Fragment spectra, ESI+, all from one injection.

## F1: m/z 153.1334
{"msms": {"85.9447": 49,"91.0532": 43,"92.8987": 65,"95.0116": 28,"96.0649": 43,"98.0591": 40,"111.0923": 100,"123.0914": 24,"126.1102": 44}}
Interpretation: No confident match or formula. Observed at 5.3 min.

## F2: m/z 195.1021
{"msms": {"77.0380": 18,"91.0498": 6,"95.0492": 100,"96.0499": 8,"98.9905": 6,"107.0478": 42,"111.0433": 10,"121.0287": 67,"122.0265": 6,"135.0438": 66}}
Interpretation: Ion C11H15O3+, likely [M+H]+ of C11H14O3; structure open. This scan alone may not settle the call. Estimated probability 0.75. Observed at 5.5 min.
Fragment ions: 135.0438: C8H7O2+ (loss of C3H8O); 121.0287: C7H5O2+ (loss of C4H10O); 111.0433: C6H7O2+ (loss of C5H8O); 95.0492: C6H7O+; 77.0380: C6H5+

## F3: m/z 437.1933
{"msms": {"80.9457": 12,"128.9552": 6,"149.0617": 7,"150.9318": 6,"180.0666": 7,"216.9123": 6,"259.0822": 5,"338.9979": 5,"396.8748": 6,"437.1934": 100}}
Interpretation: Ion formula probably C24H30NaO6+. This scan alone may not settle the call. Observed at 5.5 min.

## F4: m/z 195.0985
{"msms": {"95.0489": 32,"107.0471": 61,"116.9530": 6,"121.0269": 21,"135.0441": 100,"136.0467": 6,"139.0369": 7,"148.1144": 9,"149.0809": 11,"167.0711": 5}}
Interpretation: Ion formula probably C9H16NaO3+. This scan alone may not settle the call. Estimated probability 0.79. Observed at 5.6 min.
Fragment ions: 139.0369: C5H8NaO3+ (loss of C4H8); 121.0269: C5H6NaO2+ (loss of C4H10O); 107.0471: C5H8NaO+ (loss of C4H8O2); 95.0489: C6H7O+

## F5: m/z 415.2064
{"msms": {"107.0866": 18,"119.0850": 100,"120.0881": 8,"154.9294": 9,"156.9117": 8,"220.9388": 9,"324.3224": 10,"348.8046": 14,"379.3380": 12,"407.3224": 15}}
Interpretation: [M+Na]+ of C22H32O6; best candidate, uncertain: CC(=O)OC1(C)C(OC(=O)C2(C)OC2C)CCC2(C)CC(=O)C(=C(C)C)CC21. This scan alone may not settle the call. Estimated probability 0.67. Observed at 5.6 min.
Ranked candidates for C22H32O6 [M+Na]+: 67% CC(=O)OC1(C)C(OC(=O)C2(C)OC2C)CCC2(C)CC(=O)C(=C(C)C)CC21; 33% other
Fragment ions: 119.0850: C9H11+

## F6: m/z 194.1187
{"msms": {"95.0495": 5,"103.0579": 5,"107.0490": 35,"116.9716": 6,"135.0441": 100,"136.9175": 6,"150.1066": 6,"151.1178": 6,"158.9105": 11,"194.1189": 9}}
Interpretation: Ion formula C11H16NO2+; adduct and structure open. This scan alone may not settle the call. Estimated probability 0.95. Observed at 5.7 min.
Ranked candidates for C11H16NO2 [M]+: 22% (4-carboxyphenyl)methyl-trimethylazanium, C[N+](C)(C)Cc1ccc(C(=O)O)cc1; 78% other
Fragment ions: 194.1189: C11H16NO2+ precursor; 135.0441: C8H7O2+ (loss of C3H9N); 107.0490: C7H7O+ (loss of C4H9NO); 95.0495: C6H7O+ (loss of C5H9NO)

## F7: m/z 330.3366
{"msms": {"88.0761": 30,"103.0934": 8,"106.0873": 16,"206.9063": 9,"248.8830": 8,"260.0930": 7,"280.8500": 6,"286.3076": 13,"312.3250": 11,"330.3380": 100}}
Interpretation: Ion formula C20H44NO2+; adduct and structure open. Observed at 5.8 min.

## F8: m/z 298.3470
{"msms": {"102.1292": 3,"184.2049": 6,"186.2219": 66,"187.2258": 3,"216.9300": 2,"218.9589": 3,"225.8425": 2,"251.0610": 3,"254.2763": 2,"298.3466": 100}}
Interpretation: Ion formula C20H44N+; adduct and structure open. This scan alone may not settle the call. Estimated probability 0.96. Observed at 5.8 min.
Fragment ions: 298.3466: C20H44N+ precursor; 186.2219: C12H28N+; 184.2049: C12H26N+

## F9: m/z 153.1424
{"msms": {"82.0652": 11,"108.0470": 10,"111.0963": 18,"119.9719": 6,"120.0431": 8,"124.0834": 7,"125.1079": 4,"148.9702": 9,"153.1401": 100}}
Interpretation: Precursor loses C3H6 to 111.0963. Observed at 5.9 min.

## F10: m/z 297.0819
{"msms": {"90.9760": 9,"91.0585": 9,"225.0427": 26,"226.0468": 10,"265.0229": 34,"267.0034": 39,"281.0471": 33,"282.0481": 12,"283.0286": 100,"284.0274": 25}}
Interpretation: Likely siloxane background ion. This scan alone may not settle the call. Estimated probability 0.93. Observed at 6.0 min.

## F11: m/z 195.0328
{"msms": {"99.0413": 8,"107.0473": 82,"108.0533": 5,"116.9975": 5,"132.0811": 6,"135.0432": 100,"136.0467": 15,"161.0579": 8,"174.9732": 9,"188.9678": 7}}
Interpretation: Candidate ion formulas, none certain: C7H7N4OS+ 0.21. Observed at 6.0 min.

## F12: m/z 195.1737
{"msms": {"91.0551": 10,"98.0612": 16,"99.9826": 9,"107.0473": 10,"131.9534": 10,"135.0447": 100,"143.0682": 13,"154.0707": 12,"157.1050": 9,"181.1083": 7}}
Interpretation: Ion formula C13H23O+; adduct and structure open. This scan alone may not settle the call. Some main peaks are unassigned, so the spectrum may be mixed. Observed at 6.2 min.

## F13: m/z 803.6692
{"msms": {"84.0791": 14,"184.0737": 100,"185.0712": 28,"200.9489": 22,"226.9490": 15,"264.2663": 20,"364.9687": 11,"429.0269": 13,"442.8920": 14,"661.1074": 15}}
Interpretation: Ion formula probably C45H92N2O7P+. This scan alone may not settle the call. Observed at 6.2 min.

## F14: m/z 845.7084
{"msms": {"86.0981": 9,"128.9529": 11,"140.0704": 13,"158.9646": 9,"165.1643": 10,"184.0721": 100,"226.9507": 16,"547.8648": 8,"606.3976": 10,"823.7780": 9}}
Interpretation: Likely the lipid PC O-40:2 (C48H94NO7P, [M+NH4]+). Estimated probability 0.75. Observed at 6.3 min.
Fragment ions: 184.0721: C9H12O4+•; 165.1643: C12H21+; 140.0704: C7H10NO2+

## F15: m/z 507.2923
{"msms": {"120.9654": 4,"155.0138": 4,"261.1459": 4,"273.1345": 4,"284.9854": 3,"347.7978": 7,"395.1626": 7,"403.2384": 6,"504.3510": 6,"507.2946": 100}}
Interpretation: Ion formula probably C26H44NaO8+. This scan alone may not settle the call. Observed at 6.5 min.

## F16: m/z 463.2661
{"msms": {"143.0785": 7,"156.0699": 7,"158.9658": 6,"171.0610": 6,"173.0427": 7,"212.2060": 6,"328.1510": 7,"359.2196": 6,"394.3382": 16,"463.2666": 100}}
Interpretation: Ion formula probably C24H40NaO7+. This scan alone may not settle the call. Observed at 6.5 min.

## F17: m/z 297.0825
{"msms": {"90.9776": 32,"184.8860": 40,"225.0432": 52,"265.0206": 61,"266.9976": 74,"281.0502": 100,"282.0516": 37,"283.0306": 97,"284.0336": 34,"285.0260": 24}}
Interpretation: Likely siloxane background ion. This scan alone may not settle the call. Estimated probability 0.93. Observed at 6.6 min.

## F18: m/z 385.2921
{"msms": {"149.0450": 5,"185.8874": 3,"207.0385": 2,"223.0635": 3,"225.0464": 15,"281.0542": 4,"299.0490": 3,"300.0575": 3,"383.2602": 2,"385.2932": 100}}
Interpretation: Likely siloxane background ion. This scan alone may not settle the call. Estimated probability 0.93. Observed at 6.6 min.

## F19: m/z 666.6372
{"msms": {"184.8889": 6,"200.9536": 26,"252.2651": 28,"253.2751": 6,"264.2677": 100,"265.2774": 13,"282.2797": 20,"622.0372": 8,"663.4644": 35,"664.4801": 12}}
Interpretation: Likely the lipid Cer 42:1;O3 (C42H83NO4, [M+H]+). Estimated probability 0.75. Observed at 6.6 min.
Fragment ions: 282.2797: C18H36NO+; 264.2677: C18H34N+

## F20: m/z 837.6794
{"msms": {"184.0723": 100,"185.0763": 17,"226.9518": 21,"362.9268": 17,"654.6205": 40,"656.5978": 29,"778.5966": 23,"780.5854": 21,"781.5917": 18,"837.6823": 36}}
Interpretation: Ion formula C47H95N2NaO6P+; adduct and structure open. This scan alone may not settle the call. Estimated probability 0.96. Observed at 6.7 min.
Fragment ions: 837.6823: C47H95N2NaO6P+ precursor; 654.6205: C44H80NO2+

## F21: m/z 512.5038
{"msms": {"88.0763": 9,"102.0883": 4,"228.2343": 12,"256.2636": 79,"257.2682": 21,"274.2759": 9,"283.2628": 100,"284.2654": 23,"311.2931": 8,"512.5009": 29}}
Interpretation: Ion formula C32H66NO3+; adduct and structure open. This scan alone may not settle the call. Estimated probability 0.94. Observed at 6.7 min.
Fragment ions: 512.5009: C32H66NO3+ precursor; 311.2931: C20H39O2+; 283.2628: C18H35O2+; 256.2636: C16H34NO+; 88.0763: C4H10NO+

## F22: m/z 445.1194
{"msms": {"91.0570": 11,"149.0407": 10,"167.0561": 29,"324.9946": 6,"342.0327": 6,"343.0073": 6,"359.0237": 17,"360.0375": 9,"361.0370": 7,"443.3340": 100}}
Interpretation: Ion formula probably C23H20F3N2O2S+. Another ion of the same compound would help confirm this. Observed at 6.8 min.

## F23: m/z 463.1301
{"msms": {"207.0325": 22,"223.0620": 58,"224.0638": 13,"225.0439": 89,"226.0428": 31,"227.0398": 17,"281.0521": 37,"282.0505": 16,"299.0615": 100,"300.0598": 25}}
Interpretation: Not annotated. Observed at 6.8 min.

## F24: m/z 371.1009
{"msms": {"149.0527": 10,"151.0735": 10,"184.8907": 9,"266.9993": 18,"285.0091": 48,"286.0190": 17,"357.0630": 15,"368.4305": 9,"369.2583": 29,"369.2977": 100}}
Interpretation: Likely siloxane background ion. This scan alone may not settle the call. Estimated probability 0.93. Observed at 6.8 min.

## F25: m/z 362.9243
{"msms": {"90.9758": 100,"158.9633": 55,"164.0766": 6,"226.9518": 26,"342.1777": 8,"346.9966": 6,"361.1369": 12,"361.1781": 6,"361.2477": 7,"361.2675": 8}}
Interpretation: Likely inorganic or metal-containing ion. Estimated probability 0.80. Observed at 6.9 min.

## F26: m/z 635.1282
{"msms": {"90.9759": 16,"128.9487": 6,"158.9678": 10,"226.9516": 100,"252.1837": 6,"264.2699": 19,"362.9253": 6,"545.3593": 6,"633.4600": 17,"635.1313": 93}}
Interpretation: Likely inorganic or metal-containing ion. This scan alone may not settle the call. Estimated probability 0.78. Observed at 6.9 min.

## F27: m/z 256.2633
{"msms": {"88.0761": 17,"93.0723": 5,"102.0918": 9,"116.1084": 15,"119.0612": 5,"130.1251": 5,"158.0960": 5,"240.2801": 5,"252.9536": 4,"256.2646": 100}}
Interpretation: Ion C16H34NO+, likely [M+H]+ of C16H33NO; structure open. Observed at 6.9 min.

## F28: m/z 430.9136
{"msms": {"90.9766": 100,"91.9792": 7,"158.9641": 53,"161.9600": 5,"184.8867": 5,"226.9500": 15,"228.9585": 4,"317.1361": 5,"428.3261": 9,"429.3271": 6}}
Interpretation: Reads as salt cluster ion (C6H6O12Na7+). Estimated probability 0.84. Observed at 7.0 min.

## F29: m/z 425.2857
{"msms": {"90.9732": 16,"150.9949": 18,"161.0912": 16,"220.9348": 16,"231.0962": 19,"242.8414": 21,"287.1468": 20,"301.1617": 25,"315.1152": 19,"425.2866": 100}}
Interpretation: Ion formula probably C22H42NaO6+. This scan alone may not settle the call. Some main peaks are unassigned, so the spectrum may be mixed. Observed at 7.0 min.

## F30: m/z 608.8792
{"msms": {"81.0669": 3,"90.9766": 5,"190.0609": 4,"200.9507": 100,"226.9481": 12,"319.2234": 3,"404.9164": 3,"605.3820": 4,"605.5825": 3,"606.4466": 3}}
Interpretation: Likely inorganic or metal-containing ion. Estimated probability 0.80. Observed at 7.0 min.

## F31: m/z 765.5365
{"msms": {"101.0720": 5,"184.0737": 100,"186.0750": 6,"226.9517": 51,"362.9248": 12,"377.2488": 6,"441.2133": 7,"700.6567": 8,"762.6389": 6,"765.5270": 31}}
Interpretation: Ion formula probably C39H78N2O10P+. This scan alone may not settle the call. Estimated probability 0.73. Observed at 7.0 min.
Fragment ions: 377.2488: C26H33O2+; 186.0750: C8H12NO4+; 184.0737: C5H15NO4P+

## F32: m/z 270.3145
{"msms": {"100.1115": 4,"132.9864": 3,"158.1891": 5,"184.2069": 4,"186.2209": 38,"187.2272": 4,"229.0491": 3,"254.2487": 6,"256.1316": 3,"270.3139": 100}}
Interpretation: Ion formula probably C18H40N+. Estimated probability 0.79. Observed at 7.0 min.
Fragment ions: 270.3139: C18H40N+ precursor; 186.2209: C12H28N+ (loss of C6H12); 184.2069: C12H26N+ (loss of C6H14); 100.1115: C6H14N+

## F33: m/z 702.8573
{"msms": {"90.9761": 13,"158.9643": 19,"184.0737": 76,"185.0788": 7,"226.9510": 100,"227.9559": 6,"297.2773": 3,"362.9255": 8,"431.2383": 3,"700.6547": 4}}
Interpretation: Reads as salt cluster ion (C7H14O21P2Na9+). This scan alone may not settle the call. Estimated probability 0.80. Observed at 7.0 min.

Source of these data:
Instrument: maXis
Method: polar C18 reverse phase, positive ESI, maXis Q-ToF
Run type: blank
Dataset: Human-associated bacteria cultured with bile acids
